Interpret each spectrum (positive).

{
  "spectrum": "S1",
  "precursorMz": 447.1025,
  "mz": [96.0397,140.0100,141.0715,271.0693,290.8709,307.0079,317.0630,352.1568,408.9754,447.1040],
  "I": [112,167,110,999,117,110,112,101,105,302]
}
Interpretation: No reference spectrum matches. Tentative formulas, best first: C21H23N2O5S2+ 0.42. Losses from the precursor: C6H8O6 to 271.0693. tR 1.2 min.

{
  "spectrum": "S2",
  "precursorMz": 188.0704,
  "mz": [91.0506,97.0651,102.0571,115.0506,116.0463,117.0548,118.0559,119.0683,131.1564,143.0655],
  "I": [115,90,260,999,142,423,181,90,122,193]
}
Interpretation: Composition C11H10NO2+; not identified further. Some main peaks are unassigned, so the spectrum may be mixed. tR 2.0 min.

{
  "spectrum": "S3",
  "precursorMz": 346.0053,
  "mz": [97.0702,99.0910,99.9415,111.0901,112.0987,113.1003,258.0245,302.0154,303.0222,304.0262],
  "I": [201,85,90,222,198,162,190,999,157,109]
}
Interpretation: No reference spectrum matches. No confident formula. Losses from the precursor: CO2 to 302.0154. Fragments with one fitting formula: 99.0910 C5H11N2+. tR 2.3 min.

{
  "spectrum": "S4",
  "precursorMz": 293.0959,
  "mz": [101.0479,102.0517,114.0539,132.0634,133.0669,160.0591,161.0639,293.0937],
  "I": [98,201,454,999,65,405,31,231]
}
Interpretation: Composition C10H17N2O8+; not identified further. This scan alone may not settle the call. tR 2.5 min.

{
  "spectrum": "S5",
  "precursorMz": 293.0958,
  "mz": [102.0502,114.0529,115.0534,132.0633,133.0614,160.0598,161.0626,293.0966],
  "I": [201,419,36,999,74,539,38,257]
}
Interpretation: [M+H]+ of C10H16N2O8, probably EDTA, O=C(O)CN(CCN(CC(=O)O)CC(=O)O)CC(=O)O. tR 3.0 min.

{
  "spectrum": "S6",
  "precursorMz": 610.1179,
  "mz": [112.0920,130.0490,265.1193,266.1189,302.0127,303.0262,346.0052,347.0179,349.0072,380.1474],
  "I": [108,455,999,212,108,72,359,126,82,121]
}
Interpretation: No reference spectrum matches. Tentative formulas, best first: C26H28NO14S+ 0.27. tR 3.2 min.

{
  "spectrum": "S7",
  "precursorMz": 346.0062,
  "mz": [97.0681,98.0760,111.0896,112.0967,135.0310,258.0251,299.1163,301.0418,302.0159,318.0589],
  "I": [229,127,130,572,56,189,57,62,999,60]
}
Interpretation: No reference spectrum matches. No confident formula. Losses from the precursor: CO2 to 302.0159. tR 3.2 min.

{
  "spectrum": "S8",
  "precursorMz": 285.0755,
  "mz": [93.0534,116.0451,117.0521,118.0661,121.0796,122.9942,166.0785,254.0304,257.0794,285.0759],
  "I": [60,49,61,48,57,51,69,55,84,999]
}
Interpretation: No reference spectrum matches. No confident formula. Losses from the precursor: CO to 257.0794. Fragments with one fitting formula: 93.0534 C3H9O3+. tR 3.4 min.

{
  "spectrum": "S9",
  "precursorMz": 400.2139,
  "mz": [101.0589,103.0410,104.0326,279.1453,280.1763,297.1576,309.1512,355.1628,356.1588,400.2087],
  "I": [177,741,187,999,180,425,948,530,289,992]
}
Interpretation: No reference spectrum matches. No confident formula. Losses from the precursor: C3H9NO2 to 309.1512. Fragments with one fitting formula: 104.0326 C3H6NO3+. tR 3.7 min.

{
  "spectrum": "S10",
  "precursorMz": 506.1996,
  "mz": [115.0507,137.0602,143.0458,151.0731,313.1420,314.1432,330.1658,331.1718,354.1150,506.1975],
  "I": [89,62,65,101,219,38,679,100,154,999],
  "ion": ["","C8H9O2+","","","C19H21O4+","","","","C16H20NO8+","C25H32NO10+ precursor"]
}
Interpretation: C25H32NO10+; most likely C25H31NO10 as [M+H]+. No structure assigned. Class: Isoquinolines and derivatives. tR 3.7 min.

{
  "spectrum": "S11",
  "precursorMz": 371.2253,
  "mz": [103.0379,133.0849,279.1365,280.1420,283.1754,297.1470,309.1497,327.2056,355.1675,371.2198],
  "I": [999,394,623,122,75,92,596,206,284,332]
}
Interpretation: Composition C16H35O9+; not identified further. This scan alone may not settle the call. Some main peaks are unassigned, so the spectrum may be mixed. tR 4.0 min.

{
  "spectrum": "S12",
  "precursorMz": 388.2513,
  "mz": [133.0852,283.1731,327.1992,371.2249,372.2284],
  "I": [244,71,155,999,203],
  "ion": ["C6H13O3+","C12H27O7+","C14H31O8+ (loss of C2H7NO)","C16H35O9+ (loss of NH3)",""]
}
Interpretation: [M+NH4]+ of C16H34O9, probably Octaethylene glycol, OCCOCCOCCOCCOCCOCCOCCOCCO. Class: Organooxygen compounds. tR 4.0 min.
Candidates for C16H34O9 [M+NH4]+, with the chance of each: Octaethylene glycol, OCCOCCOCCOCCOCCOCCOCCOCCO 0.88 | something else 0.12

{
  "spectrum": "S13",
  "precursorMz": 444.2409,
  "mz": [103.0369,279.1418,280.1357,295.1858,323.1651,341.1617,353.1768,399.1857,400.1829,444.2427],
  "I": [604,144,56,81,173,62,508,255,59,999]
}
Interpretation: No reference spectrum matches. No confident formula. Losses from the precursor: C2H7N to 399.1857, C3H9NO2 to 353.1768. tR 4.1 min.

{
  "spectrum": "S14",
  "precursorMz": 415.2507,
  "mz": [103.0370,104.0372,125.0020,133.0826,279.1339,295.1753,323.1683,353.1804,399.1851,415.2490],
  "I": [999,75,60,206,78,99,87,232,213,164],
  "ion": ["C4H7O3+","","","","","C13H27O7+","","C15H29O9+ (loss of C3H10O)","","C18H39O10+ precursor"]
}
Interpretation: [M+H]+ of C18H38O10, probably Nonaethylene glycol, OCCOCCOCCOCCOCCOCCOCCOCCOCCO. Class: Organooxygen compounds. This scan alone may not settle the call. tR 4.4 min.
Candidates for C18H38O10 [M+H]+, with the chance of each: Nonaethylene glycol, OCCOCCOCCOCCOCCOCCOCCOCCOCCO 0.78 | something else 0.22

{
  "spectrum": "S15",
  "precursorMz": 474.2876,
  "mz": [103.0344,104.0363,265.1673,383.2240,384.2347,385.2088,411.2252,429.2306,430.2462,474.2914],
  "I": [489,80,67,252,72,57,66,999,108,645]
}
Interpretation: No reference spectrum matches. No confident formula. Losses from the precursor: C2H7N to 429.2306, C3H9NO2 to 383.2240. tR 4.5 min.

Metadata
Source: Homo sapiens
MS platform: micrOTOF-Q II
Preparation in this study: Venous blood extracted with acetonitrile-methanol (1:1); reverse phase C18 LC, electrospray positive mode on a micrOTOF-Q II.
Method: reverse phase C18, ESI positive, micrOTOF-Q II
Clinical group: COVID-19 (SARS-CoV-2), hospitalized
Material: blood
Extract: acetonitrile-methanol (1:1)
Data set: Randomized clinical trial for the treatment of moderate to severe cases of the disease caused by the new coronavirus-2019 with chloroquine and placebo versus chloroquine and colchicine
Repository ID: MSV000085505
